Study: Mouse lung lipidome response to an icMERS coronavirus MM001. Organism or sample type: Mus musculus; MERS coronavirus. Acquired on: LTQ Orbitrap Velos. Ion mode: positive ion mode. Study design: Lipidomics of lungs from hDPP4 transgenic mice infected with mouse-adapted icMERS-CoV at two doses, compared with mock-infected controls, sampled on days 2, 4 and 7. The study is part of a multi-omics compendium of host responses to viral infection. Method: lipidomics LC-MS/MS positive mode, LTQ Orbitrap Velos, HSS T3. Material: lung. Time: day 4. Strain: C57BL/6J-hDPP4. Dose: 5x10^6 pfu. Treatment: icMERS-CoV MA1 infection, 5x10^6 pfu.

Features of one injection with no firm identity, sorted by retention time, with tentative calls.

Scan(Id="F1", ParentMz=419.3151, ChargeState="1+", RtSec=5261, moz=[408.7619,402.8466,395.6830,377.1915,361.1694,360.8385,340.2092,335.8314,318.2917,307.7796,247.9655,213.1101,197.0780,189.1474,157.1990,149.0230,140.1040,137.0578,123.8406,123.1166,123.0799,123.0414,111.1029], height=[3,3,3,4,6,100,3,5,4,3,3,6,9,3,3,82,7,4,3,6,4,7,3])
Tentative composition C26H43O4+. This scan alone may not settle the call.

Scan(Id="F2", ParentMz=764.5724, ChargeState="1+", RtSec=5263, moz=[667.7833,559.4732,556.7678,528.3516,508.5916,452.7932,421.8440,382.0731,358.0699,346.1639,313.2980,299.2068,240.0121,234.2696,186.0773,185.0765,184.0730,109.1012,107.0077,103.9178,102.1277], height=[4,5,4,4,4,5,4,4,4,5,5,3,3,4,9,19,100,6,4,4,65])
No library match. Formula: undetermined. Fragments with one fitting formula: 109.1012 C8H13+, 102.1277 C6H16N+.

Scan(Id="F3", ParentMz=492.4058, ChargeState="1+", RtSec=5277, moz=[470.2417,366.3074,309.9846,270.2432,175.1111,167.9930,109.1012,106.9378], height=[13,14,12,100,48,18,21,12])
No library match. Tentative formulas, best first: C30H54NO4+ 0.22. Fragments with one fitting formula: 109.1012 C8H13+.

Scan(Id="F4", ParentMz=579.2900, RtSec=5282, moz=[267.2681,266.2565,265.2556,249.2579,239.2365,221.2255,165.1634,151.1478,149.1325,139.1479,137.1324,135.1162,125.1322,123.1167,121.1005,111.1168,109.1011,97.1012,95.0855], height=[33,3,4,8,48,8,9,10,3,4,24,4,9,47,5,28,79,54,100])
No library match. Tentative formulas, best first: C32H44NaO8+ 0.10; C29H43N2O10+ 0.09. Fragments with one fitting formula: 165.1634 C12H21+, 151.1478 C11H19+, 137.1324 C10H17+, 125.1322 C9H17+, 123.1167 C9H15+, 111.1168 C8H15+, 109.1011 C8H13+, 97.1012 C7H13+, 95.0855 C7H11+.

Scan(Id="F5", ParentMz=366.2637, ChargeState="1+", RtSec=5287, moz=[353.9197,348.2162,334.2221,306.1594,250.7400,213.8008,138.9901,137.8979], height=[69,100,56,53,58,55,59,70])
Tentative composition C21H36NO4+.

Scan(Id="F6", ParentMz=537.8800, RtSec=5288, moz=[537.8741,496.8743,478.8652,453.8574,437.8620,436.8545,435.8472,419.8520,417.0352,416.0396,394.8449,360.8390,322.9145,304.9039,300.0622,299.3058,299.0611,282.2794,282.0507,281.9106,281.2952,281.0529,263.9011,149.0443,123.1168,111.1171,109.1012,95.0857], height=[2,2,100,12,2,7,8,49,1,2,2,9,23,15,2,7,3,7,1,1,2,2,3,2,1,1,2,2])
Reads as inorganic or metal-containing ion.

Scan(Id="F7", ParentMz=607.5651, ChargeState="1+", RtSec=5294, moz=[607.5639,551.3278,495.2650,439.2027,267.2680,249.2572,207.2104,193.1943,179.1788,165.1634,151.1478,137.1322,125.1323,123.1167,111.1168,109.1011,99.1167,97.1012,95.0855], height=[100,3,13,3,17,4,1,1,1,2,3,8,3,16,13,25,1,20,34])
Composition C39H75O4+; not identified further.
Fragment ions: m/z 607.5639 C39H75O4+ (precursor); m/z 267.2680 C18H35O+; m/z 249.2572 C18H33+; m/z 193.1943 C14H25+; m/z 165.1634 C12H21+; m/z 151.1478 C11H19+; m/z 137.1322 C10H17+; m/z 125.1323 C9H17+; m/z 123.1167 C9H15+; m/z 111.1168 C8H15+; m/z 109.1011 C8H13+; m/z 97.1012 C7H13+; m/z 95.0855 C7H11+

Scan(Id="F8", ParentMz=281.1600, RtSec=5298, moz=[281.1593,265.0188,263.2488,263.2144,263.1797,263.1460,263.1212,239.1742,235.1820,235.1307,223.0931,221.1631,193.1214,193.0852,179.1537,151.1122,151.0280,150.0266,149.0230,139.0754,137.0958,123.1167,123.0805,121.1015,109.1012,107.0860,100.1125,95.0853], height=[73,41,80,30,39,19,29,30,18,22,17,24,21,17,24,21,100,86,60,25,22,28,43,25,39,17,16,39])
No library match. Formula: undetermined. Fragments with one fitting formula: 100.1125 C6H14N+, 95.0853 C7H11+.

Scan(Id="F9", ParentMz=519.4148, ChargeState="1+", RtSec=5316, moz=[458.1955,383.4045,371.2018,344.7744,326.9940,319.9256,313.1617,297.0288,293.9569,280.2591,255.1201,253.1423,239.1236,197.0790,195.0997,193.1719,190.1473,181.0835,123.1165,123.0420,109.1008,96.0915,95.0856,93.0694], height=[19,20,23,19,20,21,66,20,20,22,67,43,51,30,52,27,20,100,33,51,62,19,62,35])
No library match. Formula: undetermined. Fragments with one fitting formula: 123.1165 C9H15+, 109.1008 C8H13+, 95.0856 C7H11+, 93.0694 C7H9+.

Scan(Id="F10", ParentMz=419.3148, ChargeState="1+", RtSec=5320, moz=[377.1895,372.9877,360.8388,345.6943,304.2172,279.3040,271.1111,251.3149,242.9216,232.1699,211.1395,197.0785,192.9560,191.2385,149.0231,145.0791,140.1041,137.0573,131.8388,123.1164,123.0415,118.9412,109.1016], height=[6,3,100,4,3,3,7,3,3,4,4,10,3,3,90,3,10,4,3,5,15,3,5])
C26H43O4+; most likely C26H42O4 as [M+H]+. No structure assigned.

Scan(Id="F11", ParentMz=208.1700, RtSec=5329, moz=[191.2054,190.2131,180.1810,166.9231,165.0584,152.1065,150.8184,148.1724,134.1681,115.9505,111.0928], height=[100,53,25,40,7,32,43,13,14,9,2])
Tentative composition C13H22NO+. Possibly formed in the source. Some main peaks are unassigned, so the spectrum may be mixed.

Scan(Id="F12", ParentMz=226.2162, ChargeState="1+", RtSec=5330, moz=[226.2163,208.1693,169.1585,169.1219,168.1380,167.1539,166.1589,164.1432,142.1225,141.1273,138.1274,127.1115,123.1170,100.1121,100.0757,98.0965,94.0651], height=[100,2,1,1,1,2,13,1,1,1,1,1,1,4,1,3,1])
C14H28NO+; most likely C14H27NO as [M+H]+. No structure assigned.
Fragment ions: m/z 226.2163 C14H28NO+ (precursor); m/z 168.1380 C10H18NO+ (loss of C4H10); m/z 166.1589 C11H20N+ (loss of C3H8O); m/z 164.1432 C11H18N+ (loss of C3H10O); m/z 142.1225 C8H16NO+ (loss of C6H12); m/z 141.1273 C9H17O+ (loss of C5H11N); m/z 138.1274 C9H16N+ (loss of C5H12O); m/z 127.1115 C8H15O+ (loss of C6H13N); m/z 123.1170 C9H15+ (loss of C5H13NO); m/z 100.1121 C6H14N+ (loss of C8H14O); m/z 100.0757 C5H10NO+ (loss of C9H18); m/z 98.0965 C6H12N+ (loss of C8H16O); m/z 94.0651 C6H8N+ (loss of C8H20O)

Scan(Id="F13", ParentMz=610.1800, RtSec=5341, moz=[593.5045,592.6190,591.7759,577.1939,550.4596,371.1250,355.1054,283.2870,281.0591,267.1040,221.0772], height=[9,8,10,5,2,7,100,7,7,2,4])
Reads as siloxane background ion. This scan alone may not settle the call.

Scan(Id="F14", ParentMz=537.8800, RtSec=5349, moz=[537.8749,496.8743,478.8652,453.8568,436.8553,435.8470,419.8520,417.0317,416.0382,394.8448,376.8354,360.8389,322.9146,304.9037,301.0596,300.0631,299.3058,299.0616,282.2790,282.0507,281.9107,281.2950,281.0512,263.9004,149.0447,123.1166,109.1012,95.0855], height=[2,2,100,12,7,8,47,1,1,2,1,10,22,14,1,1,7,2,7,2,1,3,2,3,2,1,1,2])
Reads as inorganic or metal-containing ion.

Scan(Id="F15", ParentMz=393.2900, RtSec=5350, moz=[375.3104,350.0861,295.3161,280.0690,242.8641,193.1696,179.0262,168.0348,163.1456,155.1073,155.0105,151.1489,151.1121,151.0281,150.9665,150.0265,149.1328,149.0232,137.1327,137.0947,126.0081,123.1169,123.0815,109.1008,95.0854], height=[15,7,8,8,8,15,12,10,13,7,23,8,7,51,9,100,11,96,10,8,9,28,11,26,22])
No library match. Formula: undetermined. Fragments with one fitting formula: 155.1073 C9H15O2+, 151.1489 C11H19+, 149.1328 C11H17+, 137.1327 C10H17+, 123.1169 C9H15+, 123.0815 C8H11O+, 109.1008 C8H13+, 95.0854 C7H11+.

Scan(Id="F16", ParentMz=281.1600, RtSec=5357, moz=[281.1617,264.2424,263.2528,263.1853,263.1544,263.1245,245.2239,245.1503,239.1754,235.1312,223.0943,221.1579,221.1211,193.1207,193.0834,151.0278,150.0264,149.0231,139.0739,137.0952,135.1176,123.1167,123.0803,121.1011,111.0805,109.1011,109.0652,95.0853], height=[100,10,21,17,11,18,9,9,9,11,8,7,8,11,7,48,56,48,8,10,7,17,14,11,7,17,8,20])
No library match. Formula: undetermined.

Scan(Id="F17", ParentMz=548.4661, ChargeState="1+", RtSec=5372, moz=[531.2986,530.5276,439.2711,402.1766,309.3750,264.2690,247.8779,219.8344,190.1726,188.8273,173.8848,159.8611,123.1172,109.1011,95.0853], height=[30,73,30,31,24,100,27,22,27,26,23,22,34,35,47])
Tentative composition C34H62NO4+.

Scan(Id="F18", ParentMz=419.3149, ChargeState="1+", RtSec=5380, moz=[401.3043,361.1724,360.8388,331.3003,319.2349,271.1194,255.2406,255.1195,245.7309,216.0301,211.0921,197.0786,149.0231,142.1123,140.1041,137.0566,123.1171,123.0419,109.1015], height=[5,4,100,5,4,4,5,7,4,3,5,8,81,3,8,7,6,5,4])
C26H43O4+; most likely C26H42O4 as [M+H]+. No structure assigned.

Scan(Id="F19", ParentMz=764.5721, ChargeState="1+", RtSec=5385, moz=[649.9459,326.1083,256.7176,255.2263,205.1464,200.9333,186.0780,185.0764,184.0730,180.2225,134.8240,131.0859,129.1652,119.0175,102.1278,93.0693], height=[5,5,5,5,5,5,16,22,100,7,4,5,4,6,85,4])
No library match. Formula: undetermined. Fragments with one fitting formula: 131.0859 C10H11+, 102.1278 C6H16N+.
